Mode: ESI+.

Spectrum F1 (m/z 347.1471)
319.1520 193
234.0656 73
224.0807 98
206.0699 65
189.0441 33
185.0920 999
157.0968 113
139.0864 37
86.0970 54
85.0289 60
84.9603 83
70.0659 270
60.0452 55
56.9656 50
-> Precursor loses CO to 319.1520. Low-mass fragments fit 86.0970 C5H12N+, 85.0289 C4H5O2+, 70.0659 C4H8N+, 60.0452 C2H6NO+. Commonly read as 70.0659 (proline immonium), though other structures fit. Retention time: 0.4 min.

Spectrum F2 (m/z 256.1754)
250.9384 91
239.1487 566 [C10H23O6+]
232.9288 93
222.9417 55
177.1115 47 [C8H17O4+ from *CCOCCOCCOCCO]
133.0860 516 [C6H13O3+ from *CCOCCOCCO]
107.0702 48 [C4H11O3+ from *OCCOCCO]
89.0603 999 [C4H9O2+ from *CCOCCO]
84.9604 89
-> [M+NH4]+ of C10H22O6, probably pentaethylene glycol, OCCOCCOCCOCCOCCO. (p = 0.90). Retention time: 0.7 min.
Candidates for C10H22O6 [M+NH4]+, with the chance of each: 0.90 pentaethylene glycol, OCCOCCOCCOCCOCCO; 0.10 not listed

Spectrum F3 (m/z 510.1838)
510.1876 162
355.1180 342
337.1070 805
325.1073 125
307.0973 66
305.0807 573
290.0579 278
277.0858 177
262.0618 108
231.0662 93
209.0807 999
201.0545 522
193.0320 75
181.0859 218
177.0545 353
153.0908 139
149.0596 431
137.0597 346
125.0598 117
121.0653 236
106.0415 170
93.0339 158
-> Low-mass fragments fit 125.0598 C7H9O2+, 121.0653 C8H9O+, 93.0339 C6H5O+. Retention time: 1.4 min.

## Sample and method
Source: Solanum tuberosum
Mass spectrometer: Orbitrap
Material: tuber skin (periderm)
Extract: methanol with 1% acetic acid
